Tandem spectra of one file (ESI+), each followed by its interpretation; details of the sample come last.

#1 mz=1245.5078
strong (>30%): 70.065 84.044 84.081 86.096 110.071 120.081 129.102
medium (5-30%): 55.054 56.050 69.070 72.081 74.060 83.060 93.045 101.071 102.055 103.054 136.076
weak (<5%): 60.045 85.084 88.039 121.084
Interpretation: Small ions: 120.081 C8H10N+, 84.081 C5H10N+, 70.065 C4H8N+. Possible markers: 120.081 (phenylalanine immonium), 84.081 (lysine or pipecolate immonium), 70.065 (proline immonium). It comes off at 4.9 min.

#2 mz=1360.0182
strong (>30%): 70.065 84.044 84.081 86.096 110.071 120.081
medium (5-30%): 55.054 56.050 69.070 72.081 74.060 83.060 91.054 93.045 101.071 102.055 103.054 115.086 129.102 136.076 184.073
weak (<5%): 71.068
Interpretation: Small ions: 86.096 C5H12N+, 84.081 C5H10N+, 70.065 C4H8N+. Possible markers: 84.081 (lysine or pipecolate immonium), 70.065 (proline immonium). It comes off at 5.0 min.

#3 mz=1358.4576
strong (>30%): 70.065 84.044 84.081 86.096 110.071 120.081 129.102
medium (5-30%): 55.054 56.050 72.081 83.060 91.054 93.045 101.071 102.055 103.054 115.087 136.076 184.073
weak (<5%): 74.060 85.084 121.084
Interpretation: Small ions: 86.096 C5H12N+, 84.081 C5H10N+, 70.065 C4H8N+. Possible markers: 84.081 (lysine or pipecolate immonium), 70.065 (proline immonium). It comes off at 5.0 min.

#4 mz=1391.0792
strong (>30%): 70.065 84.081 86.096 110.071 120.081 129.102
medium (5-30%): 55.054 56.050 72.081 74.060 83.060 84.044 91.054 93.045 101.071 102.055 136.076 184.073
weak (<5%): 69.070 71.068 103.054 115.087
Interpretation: Small ions: 86.096 C5H12N+, 84.081 C5H10N+, 70.065 C4H8N+. Possible markers: 84.081 (lysine or pipecolate immonium), 70.065 (proline immonium). It comes off at 5.0 min.

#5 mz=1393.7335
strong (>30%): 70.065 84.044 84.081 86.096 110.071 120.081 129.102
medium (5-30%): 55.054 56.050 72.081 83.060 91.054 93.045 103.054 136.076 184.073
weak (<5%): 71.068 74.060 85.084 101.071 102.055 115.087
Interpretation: Small ions: 86.096 C5H12N+, 84.081 C5H10N+, 70.065 C4H8N+. Possible markers: 84.081 (lysine or pipecolate immonium), 70.065 (proline immonium). It comes off at 5.0 min.

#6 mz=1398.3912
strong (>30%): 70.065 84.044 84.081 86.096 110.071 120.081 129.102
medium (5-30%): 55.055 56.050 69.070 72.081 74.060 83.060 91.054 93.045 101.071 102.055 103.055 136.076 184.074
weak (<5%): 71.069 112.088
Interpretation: Small ions: 86.096 C5H12N+, 84.081 C5H10N+, 70.065 C4H8N+. Possible markers: 84.081 (lysine or pipecolate immonium), 70.065 (proline immonium). It comes off at 5.0 min.

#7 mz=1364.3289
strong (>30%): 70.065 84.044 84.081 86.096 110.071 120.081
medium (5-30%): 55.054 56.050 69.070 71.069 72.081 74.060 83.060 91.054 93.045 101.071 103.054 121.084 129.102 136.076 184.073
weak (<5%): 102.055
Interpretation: Small ions: 86.096 C5H12N+, 84.081 C5H10N+, 70.065 C4H8N+. Possible markers: 84.081 (lysine or pipecolate immonium), 70.065 (proline immonium). It comes off at 5.0 min.

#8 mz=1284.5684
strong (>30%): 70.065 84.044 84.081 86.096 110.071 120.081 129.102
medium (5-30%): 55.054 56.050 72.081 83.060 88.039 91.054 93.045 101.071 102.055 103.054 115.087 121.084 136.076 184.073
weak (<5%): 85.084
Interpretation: Small ions: 86.096 C5H12N+, 84.081 C5H10N+, 70.065 C4H8N+. Possible markers: 84.081 (lysine or pipecolate immonium), 70.065 (proline immonium). It comes off at 5.0 min.

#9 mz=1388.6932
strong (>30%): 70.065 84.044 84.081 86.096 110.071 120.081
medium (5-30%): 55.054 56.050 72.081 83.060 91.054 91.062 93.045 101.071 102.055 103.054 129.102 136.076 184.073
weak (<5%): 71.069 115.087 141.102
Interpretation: Small ions: 120.081 C8H10N+, 84.081 C5H10N+, 70.065 C4H8N+. Possible markers: 120.081 (phenylalanine immonium), 84.081 (lysine or pipecolate immonium), 70.065 (proline immonium). It comes off at 5.0 min.

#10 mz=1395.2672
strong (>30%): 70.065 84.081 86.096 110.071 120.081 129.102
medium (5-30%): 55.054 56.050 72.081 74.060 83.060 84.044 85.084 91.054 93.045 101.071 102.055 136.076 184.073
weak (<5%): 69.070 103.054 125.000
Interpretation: Small ions: 86.096 C5H12N+, 84.081 C5H10N+, 70.065 C4H8N+. Possible markers: 84.081 (lysine or pipecolate immonium), 70.065 (proline immonium). It comes off at 5.0 min.

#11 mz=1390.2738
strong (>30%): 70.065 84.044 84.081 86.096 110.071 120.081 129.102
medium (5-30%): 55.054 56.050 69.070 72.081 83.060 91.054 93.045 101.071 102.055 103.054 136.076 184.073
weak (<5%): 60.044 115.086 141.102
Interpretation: Small ions: 86.096 C5H12N+, 84.081 C5H10N+, 70.065 C4H8N+. Possible markers: 84.081 (lysine or pipecolate immonium), 70.065 (proline immonium). It comes off at 5.0 min.

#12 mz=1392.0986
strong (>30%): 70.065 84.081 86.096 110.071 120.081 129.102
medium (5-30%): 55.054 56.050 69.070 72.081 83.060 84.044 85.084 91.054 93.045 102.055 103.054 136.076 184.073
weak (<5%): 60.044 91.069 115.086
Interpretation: Small ions: 86.096 C5H12N+, 84.081 C5H10N+, 70.065 C4H8N+. Possible markers: 84.081 (lysine or pipecolate immonium), 70.065 (proline immonium). It comes off at 5.1 min.

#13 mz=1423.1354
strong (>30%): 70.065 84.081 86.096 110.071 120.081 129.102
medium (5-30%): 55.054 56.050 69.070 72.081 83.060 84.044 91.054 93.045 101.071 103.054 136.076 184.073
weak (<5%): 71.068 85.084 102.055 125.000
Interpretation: Small ions: 86.096 C5H12N+, 84.081 C5H10N+, 70.065 C4H8N+. Possible markers: 84.081 (lysine or pipecolate immonium), 70.065 (proline immonium). It comes off at 5.1 min.

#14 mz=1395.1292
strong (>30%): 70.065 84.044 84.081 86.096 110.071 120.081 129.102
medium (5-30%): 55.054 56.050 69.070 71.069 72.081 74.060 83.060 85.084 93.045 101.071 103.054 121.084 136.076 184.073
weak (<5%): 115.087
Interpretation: Small ions: 86.096 C5H12N+, 84.081 C5H10N+, 70.065 C4H8N+. Possible markers: 84.081 (lysine or pipecolate immonium), 70.065 (proline immonium). It comes off at 5.1 min.

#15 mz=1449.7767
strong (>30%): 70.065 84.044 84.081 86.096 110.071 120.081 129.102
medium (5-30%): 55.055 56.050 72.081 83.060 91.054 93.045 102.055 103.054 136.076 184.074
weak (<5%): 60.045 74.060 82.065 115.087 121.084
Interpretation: Small ions: 86.096 C5H12N+, 84.081 C5H10N+, 70.065 C4H8N+. Possible markers: 84.081 (lysine or pipecolate immonium), 70.065 (proline immonium). It comes off at 5.1 min.

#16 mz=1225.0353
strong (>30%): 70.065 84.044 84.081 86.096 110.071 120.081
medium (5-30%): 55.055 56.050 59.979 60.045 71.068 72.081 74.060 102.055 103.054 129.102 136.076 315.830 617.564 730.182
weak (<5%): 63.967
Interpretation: Small ions: 86.096 C5H12N+, 84.081 C5H10N+, 70.065 C4H8N+. Possible markers: 86.096 (leucine or isoleucine immonium), 84.081 (lysine or pipecolate immonium), 70.065 (proline immonium). It comes off at 5.1 min.

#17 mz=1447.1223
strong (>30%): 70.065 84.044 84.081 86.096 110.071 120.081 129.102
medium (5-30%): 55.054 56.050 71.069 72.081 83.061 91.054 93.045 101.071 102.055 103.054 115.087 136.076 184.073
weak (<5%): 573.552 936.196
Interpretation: Small ions: 86.096 C5H12N+, 84.081 C5H10N+, 70.065 C4H8N+. Possible markers: 84.081 (lysine or pipecolate immonium), 70.065 (proline immonium). It comes off at 5.1 min.

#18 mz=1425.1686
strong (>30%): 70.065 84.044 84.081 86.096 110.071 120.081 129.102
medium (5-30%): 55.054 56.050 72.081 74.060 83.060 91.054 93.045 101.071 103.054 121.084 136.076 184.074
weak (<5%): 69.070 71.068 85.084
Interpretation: Small ions: 86.096 C5H12N+, 84.081 C5H10N+, 70.065 C4H8N+. Possible markers: 84.081 (lysine or pipecolate immonium), 70.065 (proline immonium). It comes off at 5.1 min.

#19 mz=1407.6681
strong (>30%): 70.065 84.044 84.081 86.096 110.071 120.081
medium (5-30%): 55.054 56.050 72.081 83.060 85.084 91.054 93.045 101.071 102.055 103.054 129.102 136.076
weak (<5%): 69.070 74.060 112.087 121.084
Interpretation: Small ions: 86.096 C5H12N+, 84.081 C5H10N+, 70.065 C4H8N+. Possible markers: 84.081 (lysine or pipecolate immonium), 70.065 (proline immonium). It comes off at 5.1 min.

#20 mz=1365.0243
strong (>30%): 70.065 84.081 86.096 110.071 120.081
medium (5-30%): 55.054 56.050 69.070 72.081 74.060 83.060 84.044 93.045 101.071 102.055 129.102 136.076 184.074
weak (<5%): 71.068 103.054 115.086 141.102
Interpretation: Small ions: 86.096 C5H12N+, 84.081 C5H10N+, 70.065 C4H8N+. Possible markers: 84.081 (lysine or pipecolate immonium), 70.065 (proline immonium). It comes off at 5.1 min.

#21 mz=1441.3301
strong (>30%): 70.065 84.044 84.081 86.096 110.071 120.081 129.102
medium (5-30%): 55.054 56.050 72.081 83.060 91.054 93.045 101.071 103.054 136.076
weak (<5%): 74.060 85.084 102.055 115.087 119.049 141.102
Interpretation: Small ions: 86.096 C5H12N+, 84.081 C5H10N+, 70.065 C4H8N+. Possible markers: 86.096 (leucine or isoleucine immonium), 84.081 (lysine or pipecolate immonium), 70.065 (proline immonium). It comes off at 5.1 min.

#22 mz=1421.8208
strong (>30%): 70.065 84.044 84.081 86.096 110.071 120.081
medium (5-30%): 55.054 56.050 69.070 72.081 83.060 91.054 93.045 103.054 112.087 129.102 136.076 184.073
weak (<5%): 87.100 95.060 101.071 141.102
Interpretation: Small ions: 86.096 C5H12N+, 84.081 C5H10N+, 70.065 C4H8N+. Possible markers: 84.081 (lysine or pipecolate immonium), 70.065 (proline immonium). It comes off at 5.1 min.

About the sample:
Organism or sample type: Mus musculus
Mass spectrometer: Q Exactive
Extract: 70% methanol
Material: blood serum
Genotype: Baat knockout
Title: BAAT knockout mouse metabolome
Keywords: Mouse, bile acid, BAAT
Repository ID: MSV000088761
